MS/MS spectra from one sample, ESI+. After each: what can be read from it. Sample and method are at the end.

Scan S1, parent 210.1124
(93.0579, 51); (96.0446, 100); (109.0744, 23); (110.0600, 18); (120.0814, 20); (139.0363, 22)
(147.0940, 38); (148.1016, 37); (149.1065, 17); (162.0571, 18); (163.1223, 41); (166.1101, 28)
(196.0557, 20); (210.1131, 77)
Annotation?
C11H16NO3+; most likely C11H15NO3 as [M+H]+. No structure assigned. Much of the strong signal is not assigned to this ion. Retention time: 92 s.

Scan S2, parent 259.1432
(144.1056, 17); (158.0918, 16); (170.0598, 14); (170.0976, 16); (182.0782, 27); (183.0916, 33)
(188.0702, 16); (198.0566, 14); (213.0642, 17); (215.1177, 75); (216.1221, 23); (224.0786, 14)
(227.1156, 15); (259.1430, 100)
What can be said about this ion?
Best ion formula, uncertain: C15H19N2O2+. Retention time: 93 s.

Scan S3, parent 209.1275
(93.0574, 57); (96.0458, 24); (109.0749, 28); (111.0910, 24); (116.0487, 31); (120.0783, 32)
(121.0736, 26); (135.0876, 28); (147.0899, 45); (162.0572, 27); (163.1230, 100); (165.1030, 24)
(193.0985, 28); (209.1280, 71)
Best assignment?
Best ion formula, uncertain: C11H17N2O2+. Retention time: 97 s.

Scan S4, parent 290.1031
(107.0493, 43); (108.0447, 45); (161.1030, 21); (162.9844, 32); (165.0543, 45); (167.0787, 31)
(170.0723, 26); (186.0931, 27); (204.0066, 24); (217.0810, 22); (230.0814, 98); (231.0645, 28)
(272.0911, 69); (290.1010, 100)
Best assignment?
C15H16NO5+; most likely C15H15NO5 as [M+H]+. No structure assigned. Retention time: 99 s.

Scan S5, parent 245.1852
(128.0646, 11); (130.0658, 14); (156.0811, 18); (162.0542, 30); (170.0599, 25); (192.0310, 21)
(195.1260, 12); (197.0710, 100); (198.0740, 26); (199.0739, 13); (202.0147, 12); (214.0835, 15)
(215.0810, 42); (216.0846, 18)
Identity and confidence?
Unknown. Retention time: 102 s.

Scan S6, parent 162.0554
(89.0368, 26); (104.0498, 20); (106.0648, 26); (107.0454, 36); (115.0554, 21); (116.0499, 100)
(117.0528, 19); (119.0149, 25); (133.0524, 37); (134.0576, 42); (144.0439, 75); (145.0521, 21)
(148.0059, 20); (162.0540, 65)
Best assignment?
Composition C9H8NO2+; not identified further. Possibly formed in the source. Retention time: 105 s.

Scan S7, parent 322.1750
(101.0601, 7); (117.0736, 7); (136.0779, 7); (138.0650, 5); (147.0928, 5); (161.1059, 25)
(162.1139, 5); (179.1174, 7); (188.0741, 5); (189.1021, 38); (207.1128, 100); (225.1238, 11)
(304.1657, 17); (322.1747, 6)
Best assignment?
Formula candidates: C16H24N3O4+, score 0.40. Losses from the precursor: H2O to 304.1657. Low-mass fragments fit 101.0601 C5H9O2+. Retention time: 112 s.

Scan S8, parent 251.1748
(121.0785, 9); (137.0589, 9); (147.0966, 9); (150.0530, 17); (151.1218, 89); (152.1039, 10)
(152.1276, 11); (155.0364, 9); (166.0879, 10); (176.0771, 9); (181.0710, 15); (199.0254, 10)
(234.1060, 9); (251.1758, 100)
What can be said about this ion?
Best ion formula, uncertain: C14H23N2O2+. A better scan would help confirm this. Retention time: 119 s.

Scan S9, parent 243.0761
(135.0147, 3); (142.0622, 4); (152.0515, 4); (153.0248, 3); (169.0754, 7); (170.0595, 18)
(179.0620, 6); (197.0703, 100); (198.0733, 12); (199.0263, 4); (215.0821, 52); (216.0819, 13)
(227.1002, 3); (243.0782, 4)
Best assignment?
Formula candidates: C13H11N2O3+, score 0.95. If right, neutral C13H10N2O3, [M+H]+. Assuming C13H11N2O3+: peaks explained: 215.0821 C12H11N2O2+, 197.0703 C12H9N2O+, 170.0595 C11H8NO+, 169.0754 C11H9N2+. Losses from the precursor: CO to 215.0821, CH2O2 to 197.0703. Retention time: 121 s.

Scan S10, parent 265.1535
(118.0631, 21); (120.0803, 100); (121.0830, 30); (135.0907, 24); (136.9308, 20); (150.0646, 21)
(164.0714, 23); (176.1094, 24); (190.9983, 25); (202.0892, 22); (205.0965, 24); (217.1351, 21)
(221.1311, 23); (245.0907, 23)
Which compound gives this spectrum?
Best ion formula, uncertain: C14H21N2O3+. A better scan would help confirm this. Much of the strong signal is not assigned to this ion. Retention time: 123 s.

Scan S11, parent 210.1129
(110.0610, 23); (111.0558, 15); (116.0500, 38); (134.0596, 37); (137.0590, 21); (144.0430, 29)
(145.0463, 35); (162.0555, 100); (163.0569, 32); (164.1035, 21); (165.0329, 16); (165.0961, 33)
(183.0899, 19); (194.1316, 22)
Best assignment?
Composition C11H16NO3+; not identified further. Much of the strong signal is not assigned to this ion. Retention time: 133 s.

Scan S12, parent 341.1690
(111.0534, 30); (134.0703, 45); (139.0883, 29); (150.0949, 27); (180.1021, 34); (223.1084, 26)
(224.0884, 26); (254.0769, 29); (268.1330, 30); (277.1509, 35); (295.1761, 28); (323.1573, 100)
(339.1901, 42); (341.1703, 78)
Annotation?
Losses from the precursor: H2O to 323.1573. Low-mass fragments fit 134.0703 C7H8N3+. Retention time: 135 s.

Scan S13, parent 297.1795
(97.0754, 17) = C5H9N2+; (101.0602, 6) = C5H9O2+; (133.0739, 4); (136.0741, 4); (151.1207, 5); (178.1031, 5)
(179.1174, 6) = C10H15N2O+; (195.1130, 17) = C10H15N2O2+; (196.1182, 6); (197.1288, 33) = C10H17N2O2+; (198.1319, 6); (199.0877, 6) = C12H11N2O+
(295.1654, 21); (297.1810, 100) = C15H25N2O4+ precursor
Identity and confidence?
Best ion formula, uncertain: C15H25N2O4+. A better scan would help confirm this. Retention time: 135 s.

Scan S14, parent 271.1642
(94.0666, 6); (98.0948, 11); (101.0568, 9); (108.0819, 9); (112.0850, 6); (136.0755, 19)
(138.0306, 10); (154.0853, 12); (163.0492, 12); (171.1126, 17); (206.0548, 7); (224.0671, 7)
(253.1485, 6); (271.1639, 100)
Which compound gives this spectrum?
Best ion formula, uncertain: C13H23N2O4+. A better scan would help confirm this. Retention time: 139 s.

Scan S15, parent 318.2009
(110.0684, 6); (114.0909, 9) = C6H12NO+; (135.0671, 6); (147.0762, 8) = C5H11N2O3+; (159.1127, 100) = C7H15N2O2+; (160.1163, 11)
(175.0891, 6); (194.0220, 6); (195.0891, 9); (203.0908, 13) = C9H15O5+; (221.1036, 8); (244.1032, 6)
(256.0974, 7); (270.1067, 6)
Best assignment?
C14H28N3O5+; most likely C14H27N3O5 as [M+H]+. No structure assigned. A better scan would help confirm this. Retention time: 143 s.
Candidates for C14H27N3O5 [M+H]+, with the chance of each: Ser-Val-Leu, CC(C)CC(NC(=O)C(NC(=O)C(N)CO)C(C)C)C(=O)O: 6% | Ser-Val-Ile, CCC(C)C(NC(=O)C(NC(=O)C(N)CO)C(C)C)C(=O)O: 4% | Val-Ser-Ile, CCC(C)C(NC(=O)C(CO)NC(=O)C(N)C(C)C)C(=O)O: 3% | none of these: 87%

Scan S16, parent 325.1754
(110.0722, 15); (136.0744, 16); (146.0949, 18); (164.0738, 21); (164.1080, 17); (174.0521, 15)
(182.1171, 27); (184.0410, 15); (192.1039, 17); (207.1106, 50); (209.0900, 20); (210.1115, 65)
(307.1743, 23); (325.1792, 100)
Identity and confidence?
Formula candidates: C16H25N2O5+, score 0.08. Retention time: 143 s.

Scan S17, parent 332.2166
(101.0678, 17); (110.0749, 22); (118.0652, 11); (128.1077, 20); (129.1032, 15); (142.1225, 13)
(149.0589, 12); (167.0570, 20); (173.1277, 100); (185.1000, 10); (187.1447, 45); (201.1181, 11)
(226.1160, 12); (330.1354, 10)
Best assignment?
Low-mass fragments fit 128.1077 C7H14NO+, 118.0652 C8H8N+. Retention time: 144 s.

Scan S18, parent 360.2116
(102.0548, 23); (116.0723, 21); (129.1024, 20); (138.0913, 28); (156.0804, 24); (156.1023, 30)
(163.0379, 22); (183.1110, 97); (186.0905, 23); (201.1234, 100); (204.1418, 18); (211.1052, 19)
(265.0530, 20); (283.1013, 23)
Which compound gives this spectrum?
Low-mass fragments fit 156.1023 C8H14NO2+, 156.0804 C11H10N+, 102.0548 C4H8NO2+. Retention time: 146 s.

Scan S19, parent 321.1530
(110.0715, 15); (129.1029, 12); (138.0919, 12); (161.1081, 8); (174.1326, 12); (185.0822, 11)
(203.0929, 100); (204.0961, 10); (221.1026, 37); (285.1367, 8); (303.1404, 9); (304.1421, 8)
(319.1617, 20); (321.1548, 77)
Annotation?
Low-mass fragments fit 138.0919 C8H12NO+, 129.1029 C6H13N2O+. Retention time: 147 s.

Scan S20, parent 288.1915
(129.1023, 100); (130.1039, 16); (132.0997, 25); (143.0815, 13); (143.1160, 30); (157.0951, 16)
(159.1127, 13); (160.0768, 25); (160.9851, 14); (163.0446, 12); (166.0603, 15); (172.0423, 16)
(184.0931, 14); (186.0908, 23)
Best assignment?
Best ion formula, uncertain: C13H26N3O4+. A better scan would help confirm this. Much of the strong signal is not assigned to this ion. Retention time: 149 s.

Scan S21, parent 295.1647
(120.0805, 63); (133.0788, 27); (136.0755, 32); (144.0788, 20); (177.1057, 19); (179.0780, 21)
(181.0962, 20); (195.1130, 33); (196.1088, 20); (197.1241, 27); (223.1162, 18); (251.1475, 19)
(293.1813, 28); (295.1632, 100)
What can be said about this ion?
C15H23N2O4+; most likely C15H22N2O4 as [M+H]+. No structure assigned. Retention time: 150 s.

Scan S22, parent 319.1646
(119.0598, 14) = C7H7N2+; (120.0794, 8); (157.0744, 11); (159.1113, 17); (173.1287, 19) = C8H17N2O2+; (175.1205, 9)
(201.1263, 7) = C14H17O+; (203.0939, 12) = C12H13NO2+•; (219.1123, 83) = C12H15N2O2+; (220.1149, 11); (257.1336, 7); (274.1231, 12)
(301.1593, 8); (319.1646, 100) = C17H23N2O4+ precursor
Annotation?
Best ion formula, uncertain: C17H23N2O4+. Retention time: 152 s.

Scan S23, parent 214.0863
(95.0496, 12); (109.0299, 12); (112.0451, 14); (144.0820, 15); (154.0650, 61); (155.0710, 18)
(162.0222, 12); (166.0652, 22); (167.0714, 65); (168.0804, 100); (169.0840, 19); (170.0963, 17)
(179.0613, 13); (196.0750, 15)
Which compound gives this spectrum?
C13H12NO2+; most likely C13H11NO2 as [M+H]+. No structure assigned. Retention time: 154 s.

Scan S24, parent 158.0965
(95.9755, 6); (103.0502, 6); (110.0610, 5); (113.9661, 5); (115.0520, 24); (117.0562, 13)
(118.0618, 7); (128.0487, 8) = C9H6N+; (130.0644, 14) = C9H8N+; (142.0645, 15) = C10H8N+; (143.0731, 100) = C10H9N+•; (144.0767, 17)
(156.0793, 14); (158.0939, 11)
What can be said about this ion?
C11H12N+; most likely C11H11N as [M+H]+. No structure assigned. A better scan would help confirm this. Retention time: 155 s.
Candidates for C11H11N [M+H]+, with the chance of each: 2,6-Dimethylquinoline, Cc1ccc2nc(C)ccc2c1: 23% | none of these: 77%

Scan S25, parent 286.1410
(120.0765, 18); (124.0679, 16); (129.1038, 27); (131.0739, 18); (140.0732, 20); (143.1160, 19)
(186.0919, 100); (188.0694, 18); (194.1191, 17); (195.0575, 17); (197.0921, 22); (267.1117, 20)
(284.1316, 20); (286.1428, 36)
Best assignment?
No annotation. Retention time: 156 s.

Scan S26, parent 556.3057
(116.0720, 10); (129.1028, 18) = C6H13N2O+; (183.1147, 12); (200.1382, 100); (201.1408, 18); (213.0834, 14) = C4H13N4O6+
(228.1337, 57) = C10H18N3O3+; (229.1338, 16) = C14H17N2O+; (230.1133, 94) = C9H16N3O4+; (231.1159, 27); (239.0948, 13) = C15H13NO2+•; (245.1132, 13)
(280.1073, 11) = C16H14N3O2+; (327.2022, 11)
Annotation?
Best ion formula, uncertain: C24H42N7O8+. A better scan would help confirm this. Retention time: 157 s.
Candidates for C24H41N7O8 [M+H]+, with the chance of each: CCC(C)C(NC(=O)C(N)CC(N)=O)C(=O)NC(C(=O)N1CCCC1C(=O)NC(CC(N)=O)C(=O)O)C(C)C (in silico): 9% | CC(C)CC(NC(=O)C(N)CC(N)=O)C(=O)NC(C(=O)N1CCCC1C(=O)NC(CC(N)=O)C(=O)O)C(C)C (in silico): 3% | CC(NC(=O)CN)C(=O)NC(C(=O)NC(C(=O)N1CCCC1C(=O)NC(CC(N)=O)C(=O)O)C(C)C)C(C)C: 3% | none of these: 85%

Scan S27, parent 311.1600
(111.0558, 11) = C5H7N2O+; (111.0914, 15) = C6H11N2+; (120.0802, 8) = C8H10N+; (137.0696, 8); (146.0618, 8); (149.0703, 16) = C8H9N2O+
(181.0495, 9) = C9H9O4+; (193.0957, 27); (209.1278, 24) = C11H17N2O2+; (211.1074, 62) = C10H15N2O3+; (211.1431, 28) = C11H19N2O2+; (293.1541, 11)
(309.1806, 30); (311.1582, 100) = C15H23N2O5+ precursor
What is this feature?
Best ion formula, uncertain: C15H23N2O5+. Retention time: 158 s.

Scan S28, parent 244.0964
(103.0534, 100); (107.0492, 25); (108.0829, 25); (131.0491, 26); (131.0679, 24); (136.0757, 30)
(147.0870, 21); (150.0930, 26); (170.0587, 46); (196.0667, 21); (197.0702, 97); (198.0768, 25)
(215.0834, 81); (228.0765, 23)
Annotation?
Best ion formula, uncertain: C14H14NO3+. Much of the strong signal is not assigned to this ion. Retention time: 159 s.

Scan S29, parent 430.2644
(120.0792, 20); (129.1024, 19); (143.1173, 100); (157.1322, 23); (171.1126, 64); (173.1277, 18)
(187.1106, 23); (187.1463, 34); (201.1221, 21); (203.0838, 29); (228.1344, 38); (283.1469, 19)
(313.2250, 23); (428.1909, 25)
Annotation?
Low-mass fragments fit 129.1024 C6H13N2O+. Retention time: 160 s.

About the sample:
Source: Homo sapiens
Mass spectrometer: maXis
Study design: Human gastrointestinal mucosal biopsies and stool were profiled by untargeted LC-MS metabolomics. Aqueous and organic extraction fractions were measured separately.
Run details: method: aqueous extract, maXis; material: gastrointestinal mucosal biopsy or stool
Title: Human dataset
